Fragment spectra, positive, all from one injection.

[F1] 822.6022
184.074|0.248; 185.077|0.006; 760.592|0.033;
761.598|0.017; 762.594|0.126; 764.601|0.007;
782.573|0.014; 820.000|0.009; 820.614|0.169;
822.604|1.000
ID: Ion formula C47H85NO8P+; adduct and structure open. Observed at 6.6 min.

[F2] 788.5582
146.981|0.017; 184.073|0.124 C9H12O4+•; 185.076|0.033;
186.078|0.029; 279.268|0.018; 364.263|0.111;
385.272|0.387; 438.306|0.012; 478.330|0.013;
508.284|0.018; 570.524|0.231; 580.542|0.048 C38H71NNaO+;
605.497|0.026; 607.517|0.084; 694.515|0.288 C38H74NNaO6P+ (loss of C6H6O);
729.487|0.120 C41H71NaO7P+ (loss of C3H9N); 729.522|0.016; 745.442|0.014;
748.527|0.475; 753.590|1.000; 772.519|0.018
ID: Ion formula C44H80NNaO7P+; adduct and structure open. Likely class: Glycerophospholipids. Another ion of the same compound would help confirm this. Observed at 6.5 min.

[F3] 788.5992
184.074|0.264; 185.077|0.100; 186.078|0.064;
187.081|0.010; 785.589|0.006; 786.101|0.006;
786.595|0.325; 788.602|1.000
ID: Ion formula probably C43H84N2O8P+. What was isolated is the M+1 isotope of that ion. Observed at 6.4 min.

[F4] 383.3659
55.057|0.016; 57.073|0.032; 67.057|0.043;
71.093|0.035; 81.073|0.031; 83.090|0.019;
95.091|0.020; 97.104|0.021; 105.068|0.050;
133.102|0.036 C10H13+; 135.117|0.159 C10H15+; 145.101|0.038 C11H13+;
147.118|0.280 C11H15+; 147.131|0.066; 149.134|0.117 C11H17+;
151.148|0.047 C11H19+; 159.118|0.062 C12H15+; 161.133|0.165 C12H17+;
161.147|0.053; 163.152|0.045; 173.132|0.032;
175.148|0.091 C13H19+; 179.180|0.028 C13H23+; 187.152|0.029;
189.167|0.127; 201.166|0.015; 203.180|0.090 C15H23+;
215.181|0.082 C16H23+; 219.208|0.093; 229.200|0.042;
233.227|0.070 C17H29+; 243.212|0.053 C18H27+; 247.245|0.083;
257.227|0.045 C19H29+; 273.267|0.046; 383.371|1.000 C28H47+ precursor
ID: Ion formula probably C28H47+. Likely class: Steroids and steroid derivatives. Observed at 6.3 min.
Candidates, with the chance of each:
- Campesterol, CC(C)C(C)CCC(C)C1CCC2C3CC=C4CC(O)CCC4(C)C3CCC12C as [M+H-H2O]+: 0.10
- 6alpha-hydroxycampestanol, CC(C)C(C)CCC(C)C1CCC2C3CC(O)C4CC(O)CCC4(C)C3CCC12C as [M+H-2H2O]+: 0.10
- C=C1CCC2(C)C(=CCC3C2CCC2(C)C(C(C)CCCC(C)C)CCC32)C1 as [M+H]+: 0.05
- CC(C)CCCCC(C)C1CCC2C3CC=C4CC(O)CCC4(C)C3CCC12C as [M+H-H2O]+ (in silico): 0.04
- CC(CCCC(C)(C)C)C1CCC2C3CC=C4CC(O)CCC4(C)C3CCC12C as [M+H-H2O]+: 0.04
- something else: 0.67

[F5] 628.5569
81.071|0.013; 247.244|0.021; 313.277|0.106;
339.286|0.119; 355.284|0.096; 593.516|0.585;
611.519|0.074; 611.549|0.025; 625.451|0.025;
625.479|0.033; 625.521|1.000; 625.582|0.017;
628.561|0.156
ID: Ion formula probably C37H74NO6+. A better scan would help confirm this. Much of the strong signal is not assigned to this ion. Observed at 6.5 min.

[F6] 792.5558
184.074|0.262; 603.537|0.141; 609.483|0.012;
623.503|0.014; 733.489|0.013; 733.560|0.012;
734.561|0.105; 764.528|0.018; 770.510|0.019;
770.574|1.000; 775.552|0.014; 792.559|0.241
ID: Ion formula probably C45H79NO8P+. Much of the strong signal is not assigned to this ion. Observed at 6.0 min.

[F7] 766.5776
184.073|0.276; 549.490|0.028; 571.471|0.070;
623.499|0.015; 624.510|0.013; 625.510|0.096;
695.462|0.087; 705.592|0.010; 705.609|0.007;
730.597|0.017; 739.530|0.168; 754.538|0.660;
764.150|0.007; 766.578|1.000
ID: Ion formula probably C44H81NO7P+. Observed at 6.1 min.

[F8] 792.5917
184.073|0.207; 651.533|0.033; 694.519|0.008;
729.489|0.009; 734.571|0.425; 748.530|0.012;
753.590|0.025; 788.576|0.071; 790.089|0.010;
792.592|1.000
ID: Ion formula probably C46H83NO7P+. A better scan would help confirm this. Observed at 6.5 min.

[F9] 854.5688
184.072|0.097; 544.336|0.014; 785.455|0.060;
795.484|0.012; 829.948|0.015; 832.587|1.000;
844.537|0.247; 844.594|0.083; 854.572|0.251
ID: Ion formula probably C50H81NO8P+. A better scan would help confirm this. Much of the strong signal is not assigned to this ion. Observed at 6.0 min.

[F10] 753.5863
266.284|0.069 C18H36N+; 279.269|0.045 C19H35O+; 354.281|0.016;
364.263|0.292; 385.275|1.000; 420.290|0.012;
508.285|0.019; 570.525|0.087; 580.545|0.033;
607.509|0.151; 694.513|0.165; 730.521|0.031;
742.563|0.015; 748.472|0.011; 748.530|0.739;
753.589|0.743 C41H83N2NaO6P+ precursor
ID: A weak lead: SM 36:1;O2, C41H83N2O6P, [M+Na]+. Observed at 6.5 min.

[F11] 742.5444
184.074|1.000 C5H15NO4P+; 478.332|0.018; 496.347|0.019;
601.521|0.481 C39H69O4+; 734.571|0.429
ID: Ion formula probably C41H77NO8P+. A better scan would help confirm this. Observed at 6.5 min.

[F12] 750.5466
184.074|0.092 C5H15NO4P+; 354.281|0.011; 607.606|0.009;
609.526|0.869 C41H69O3+; 744.594|0.434; 748.180|0.010;
750.546|1.000 C43H77NO7P+ precursor
ID: Ion formula probably C43H77NO7P+. Likely class: Glycerophospholipids. Observed at 6.6 min.

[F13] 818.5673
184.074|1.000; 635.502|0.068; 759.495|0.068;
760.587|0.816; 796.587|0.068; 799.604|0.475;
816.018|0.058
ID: Ion formula probably C47H81NO8P+. A better scan would help confirm this. Observed at 6.6 min.

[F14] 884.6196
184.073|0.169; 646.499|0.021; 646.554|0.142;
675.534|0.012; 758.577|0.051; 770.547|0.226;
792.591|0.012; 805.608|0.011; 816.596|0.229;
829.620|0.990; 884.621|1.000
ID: Ion formula probably C52H87NO8P+. Observed at 6.5 min.

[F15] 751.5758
184.073|0.008; 568.508|0.203; 599.505|0.049;
692.501|0.321 C38H72NNaO6P+ (loss of C3H9N); 732.557|0.021; 740.553|0.072;
749.197|0.014; 751.575|1.000 C41H81N2NaO6P+ precursor
ID: C41H81N2NaO6P+; most likely C41H81N2O6P as [M+Na]+. No structure assigned. Likely class: Sphingolipids. Observed at 6.0 min.

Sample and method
Source: Mus musculus
Time: 10.5 months of age
Treatment: western diet (maternal)
Method: QTOF positive mode
Material: plasma
Dataset: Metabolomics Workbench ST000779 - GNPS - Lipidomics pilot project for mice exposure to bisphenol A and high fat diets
